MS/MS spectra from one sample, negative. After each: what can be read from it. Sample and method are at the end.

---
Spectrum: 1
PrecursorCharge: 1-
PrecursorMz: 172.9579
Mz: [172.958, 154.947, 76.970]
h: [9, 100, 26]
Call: Reads as inorganic or metal-containing ion. Confidence 0.80. RT = 621 s CE 77.

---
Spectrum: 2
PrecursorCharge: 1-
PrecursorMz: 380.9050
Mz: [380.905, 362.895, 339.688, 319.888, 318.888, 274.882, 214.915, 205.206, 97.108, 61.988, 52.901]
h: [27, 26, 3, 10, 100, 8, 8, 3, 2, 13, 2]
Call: Reads as inorganic or metal-containing ion. Confidence 0.80. RT = 622 s CE 77.

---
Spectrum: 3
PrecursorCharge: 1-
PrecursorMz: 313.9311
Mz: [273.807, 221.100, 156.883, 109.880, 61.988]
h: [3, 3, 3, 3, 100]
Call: Reads as inorganic or metal-containing ion. This scan alone may not settle the call. Confidence 0.78. RT = 622 s CE 77.

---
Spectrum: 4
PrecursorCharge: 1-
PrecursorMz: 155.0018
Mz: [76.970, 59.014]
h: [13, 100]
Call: Reads as inorganic or metal-containing ion. This scan alone may not settle the call. Confidence 0.78. RT = 622 s CE 77.

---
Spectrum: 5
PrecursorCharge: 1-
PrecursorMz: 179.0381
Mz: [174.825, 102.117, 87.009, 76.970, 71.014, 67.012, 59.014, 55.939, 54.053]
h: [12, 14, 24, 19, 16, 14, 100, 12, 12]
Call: Tentative composition C6H11O4S-. Confidence 0.52. RT = 622 s CE 77.
Peaks:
- 87.009 = C3H3O3- (loss of C3H8OS)
- 76.970 = CHO2S-
- 71.014 = C3H3O2-
- 59.014 = C2H3O2-

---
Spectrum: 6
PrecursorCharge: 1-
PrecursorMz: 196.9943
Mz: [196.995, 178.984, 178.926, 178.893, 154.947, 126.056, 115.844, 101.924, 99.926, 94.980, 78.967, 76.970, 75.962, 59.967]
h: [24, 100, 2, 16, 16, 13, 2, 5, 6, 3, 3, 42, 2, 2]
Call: Reads as inorganic or metal-containing ion. Confidence 0.80. RT = 622 s CE 77.

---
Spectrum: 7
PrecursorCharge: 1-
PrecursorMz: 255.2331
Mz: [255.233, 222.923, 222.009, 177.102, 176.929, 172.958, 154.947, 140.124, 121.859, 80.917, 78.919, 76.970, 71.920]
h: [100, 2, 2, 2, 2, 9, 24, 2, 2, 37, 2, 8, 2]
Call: Ion formula C16H31O2-; adduct and structure open. RT = 623 s CE 77.

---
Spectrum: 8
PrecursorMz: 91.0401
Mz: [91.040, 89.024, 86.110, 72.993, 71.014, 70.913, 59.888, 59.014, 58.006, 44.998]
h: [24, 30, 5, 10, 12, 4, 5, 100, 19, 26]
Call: [M-H]- of C3H8O3; best candidate, uncertain: Glycerol, OCC(O)CO. Likely class: Organooxygen compounds. Confidence 0.67. RT = 623 s CE 77.
Peaks:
- 91.040 = C3H7O3- precursor
- 59.014 = C2H3O2- (loss of CH4O)
- 44.998 = CHO2- (loss of C2H6O)
Chance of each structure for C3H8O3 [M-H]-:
- 67% Glycerol, OCC(O)CO
- 33% other

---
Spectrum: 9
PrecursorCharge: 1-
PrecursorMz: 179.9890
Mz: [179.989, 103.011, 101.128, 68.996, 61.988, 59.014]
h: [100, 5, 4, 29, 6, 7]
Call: Tentative composition C3F6NO-. This scan alone may not settle the call. Confidence 0.77. RT = 623 s CE 77.
Peaks:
- 179.989 = C3F6NO- precursor
- 68.996 = CF3-

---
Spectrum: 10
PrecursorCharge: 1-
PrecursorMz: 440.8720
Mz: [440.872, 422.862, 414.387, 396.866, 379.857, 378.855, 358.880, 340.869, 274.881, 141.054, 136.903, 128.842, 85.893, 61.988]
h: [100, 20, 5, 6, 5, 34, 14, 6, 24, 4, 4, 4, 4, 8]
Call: Reads as inorganic or metal-containing ion. Confidence 0.80. RT = 623 s CE 77.

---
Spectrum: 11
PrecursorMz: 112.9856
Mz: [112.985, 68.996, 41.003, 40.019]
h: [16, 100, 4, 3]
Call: [M-H]- of C2HF3O2, probably Trifluoroacetic acid, O=C(O)C(F)(F)F. Likely class: Carboxylic acids and derivatives. This scan alone may not settle the call. Confidence 0.78. RT = 624 s CE 77.
Peaks:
- 112.985 = C2F3O2- precursor
- 68.996 = CF3- (loss of CO2)
Chance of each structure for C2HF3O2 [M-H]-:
- 78% Trifluoroacetic acid, O=C(O)C(F)(F)F
- 22% other

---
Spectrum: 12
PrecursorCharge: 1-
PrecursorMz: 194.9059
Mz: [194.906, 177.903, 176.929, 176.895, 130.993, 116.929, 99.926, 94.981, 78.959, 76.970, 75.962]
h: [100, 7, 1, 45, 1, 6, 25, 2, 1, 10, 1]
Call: Reads as inorganic or metal-containing ion. Confidence 0.80. RT = 625 s CE 77.

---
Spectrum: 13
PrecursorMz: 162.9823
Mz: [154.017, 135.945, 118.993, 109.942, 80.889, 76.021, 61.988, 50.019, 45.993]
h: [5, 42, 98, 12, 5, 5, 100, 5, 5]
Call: Tentative composition C3F5O2-. This scan alone may not settle the call. Some main peaks are unassigned, so the spectrum may be mixed. The spectrum may be mixed. RT = 625 s CE 77.

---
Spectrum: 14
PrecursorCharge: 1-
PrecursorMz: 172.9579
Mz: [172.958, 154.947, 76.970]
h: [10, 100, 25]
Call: Losses from the precursor: H2O to 154.947. Formula candidates: C5H2ClN2OS-, score 0.25. RT = 626 s CE 77.

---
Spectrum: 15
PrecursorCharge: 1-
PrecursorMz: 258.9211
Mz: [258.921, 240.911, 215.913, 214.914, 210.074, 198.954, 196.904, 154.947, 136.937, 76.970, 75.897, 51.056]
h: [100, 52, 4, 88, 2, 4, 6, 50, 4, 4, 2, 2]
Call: Reads as inorganic or metal-containing ion. Confidence 0.80. RT = 626 s CE 77.

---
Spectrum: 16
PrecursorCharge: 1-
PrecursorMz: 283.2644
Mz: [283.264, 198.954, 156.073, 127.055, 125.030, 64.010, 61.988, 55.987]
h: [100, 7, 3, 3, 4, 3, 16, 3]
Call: Tentative composition C18H35O2-. RT = 626 s CE 77.

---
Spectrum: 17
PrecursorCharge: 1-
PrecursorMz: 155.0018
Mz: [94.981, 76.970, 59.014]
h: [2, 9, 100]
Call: Tentative composition C3H7O5S-. The call may need more than this one scan. Confidence 0.84. RT = 626 s CE 77.
Peaks:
- 76.970 = CHO2S- (loss of C2H6O3)
- 59.014 = C2H3O2- (loss of CH4O3S)
Chance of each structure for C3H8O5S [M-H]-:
- 45% LLQ, O=S(=O)(O)CC(O)CO
- 3% 2,2-dihydroxypropane-1-sulfonic acid, CC(O)(O)CS(=O)(=O)O
- 52% other

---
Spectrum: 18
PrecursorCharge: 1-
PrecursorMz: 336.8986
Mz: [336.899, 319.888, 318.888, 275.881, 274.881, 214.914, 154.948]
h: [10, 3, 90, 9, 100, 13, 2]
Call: Reads as inorganic or metal-containing ion. Confidence 0.80. RT = 626 s CE 77.

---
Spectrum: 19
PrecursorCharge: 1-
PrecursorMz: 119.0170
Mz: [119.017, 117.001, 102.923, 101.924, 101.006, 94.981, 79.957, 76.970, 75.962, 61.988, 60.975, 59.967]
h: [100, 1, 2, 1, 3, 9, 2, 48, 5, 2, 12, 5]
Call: Reads as inorganic or metal-containing ion. Confidence 0.80. RT = 627 s CE 77.

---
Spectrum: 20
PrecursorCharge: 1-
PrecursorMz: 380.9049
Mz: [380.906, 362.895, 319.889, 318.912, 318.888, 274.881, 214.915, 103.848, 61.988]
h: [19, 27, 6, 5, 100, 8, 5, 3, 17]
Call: Reads as inorganic or metal-containing ion. Confidence 0.80. RT = 627 s CE 77.

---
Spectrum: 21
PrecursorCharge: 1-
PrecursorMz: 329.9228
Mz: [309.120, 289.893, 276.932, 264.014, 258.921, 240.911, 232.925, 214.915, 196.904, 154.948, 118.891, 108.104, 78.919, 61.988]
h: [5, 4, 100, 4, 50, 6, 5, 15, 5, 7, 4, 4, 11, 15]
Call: Reads as inorganic or metal-containing ion. Confidence 0.80. RT = 627 s CE 77.

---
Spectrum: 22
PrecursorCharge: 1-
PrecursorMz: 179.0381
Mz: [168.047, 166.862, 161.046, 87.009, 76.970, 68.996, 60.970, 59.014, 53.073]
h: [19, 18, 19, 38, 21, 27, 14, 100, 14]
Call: Likely formula C6H12O4S ([M-H]-, ion C6H11O4S-). This scan alone may not settle the call. Confidence 0.75. RT = 627 s CE 77.
Peaks:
- 87.009 = C3H3O3- (loss of C3H8OS)
- 76.970 = CHO2S-
- 59.014 = C2H3O2-

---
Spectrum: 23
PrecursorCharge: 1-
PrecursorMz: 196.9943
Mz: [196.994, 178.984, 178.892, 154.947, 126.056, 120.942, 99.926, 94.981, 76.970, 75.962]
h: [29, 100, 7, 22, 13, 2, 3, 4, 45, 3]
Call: Reads as inorganic or metal-containing ion. Confidence 0.80. RT = 627 s CE 77.

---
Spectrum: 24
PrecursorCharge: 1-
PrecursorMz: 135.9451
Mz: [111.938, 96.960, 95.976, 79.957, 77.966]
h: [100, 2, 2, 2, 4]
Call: Reads as inorganic or metal-containing ion. Confidence 0.80. RT = 628 s CE 77.

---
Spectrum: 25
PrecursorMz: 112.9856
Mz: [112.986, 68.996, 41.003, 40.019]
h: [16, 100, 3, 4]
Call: [M-H]- of C2HF3O2, probably Trifluoroacetic acid, O=C(O)C(F)(F)F. Likely class: Carboxylic acids and derivatives. This scan alone may not settle the call. Confidence 0.78. RT = 628 s CE 77.
Peaks:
- 112.986 = C2F3O2- precursor
- 68.996 = CF3- (loss of CO2)
Chance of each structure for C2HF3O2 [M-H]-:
- 78% Trifluoroacetic acid, O=C(O)C(F)(F)F
- 22% other

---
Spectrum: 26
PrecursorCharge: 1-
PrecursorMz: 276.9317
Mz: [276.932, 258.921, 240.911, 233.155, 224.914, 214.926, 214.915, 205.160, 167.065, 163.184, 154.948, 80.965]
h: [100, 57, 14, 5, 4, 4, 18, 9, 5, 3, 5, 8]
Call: Reads as inorganic or metal-containing ion. Confidence 0.80. RT = 628 s CE 77.

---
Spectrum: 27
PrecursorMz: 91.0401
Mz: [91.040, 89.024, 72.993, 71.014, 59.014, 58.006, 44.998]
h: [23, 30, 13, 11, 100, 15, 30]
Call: [M-H]- of C3H8O3; best candidate, uncertain: Glycerol, OCC(O)CO. Likely class: Organooxygen compounds. Confidence 0.67. RT = 628 s CE 77.
Peaks:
- 91.040 = C3H7O3- precursor
- 59.014 = C2H3O2- (loss of CH4O)
- 44.998 = CHO2- (loss of C2H6O)
Chance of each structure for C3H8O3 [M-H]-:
- 67% Glycerol, OCC(O)CO
- 33% other

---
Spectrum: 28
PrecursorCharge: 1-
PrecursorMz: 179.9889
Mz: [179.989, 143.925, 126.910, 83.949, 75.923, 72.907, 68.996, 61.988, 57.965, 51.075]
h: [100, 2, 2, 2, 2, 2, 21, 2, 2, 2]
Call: Tentative composition C3F6NO-. This scan alone may not settle the call. Confidence 0.77. RT = 628 s CE 77.
Peaks:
- 179.989 = C3F6NO- precursor
- 68.996 = CF3-

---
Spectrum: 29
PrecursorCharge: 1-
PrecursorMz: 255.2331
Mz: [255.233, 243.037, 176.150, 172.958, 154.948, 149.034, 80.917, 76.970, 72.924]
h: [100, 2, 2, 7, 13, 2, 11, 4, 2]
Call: Ion formula C16H31O2-; adduct and structure open. RT = 628 s CE 77.

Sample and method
Organism: Mus musculus
MS platform: Thermo orbitrap exploris 240
Treatment: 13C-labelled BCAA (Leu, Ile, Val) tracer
Genotype: control (empty vector)
Material: differentiated brown adipocytes
Time: 24 h
Run details: Cell
Title: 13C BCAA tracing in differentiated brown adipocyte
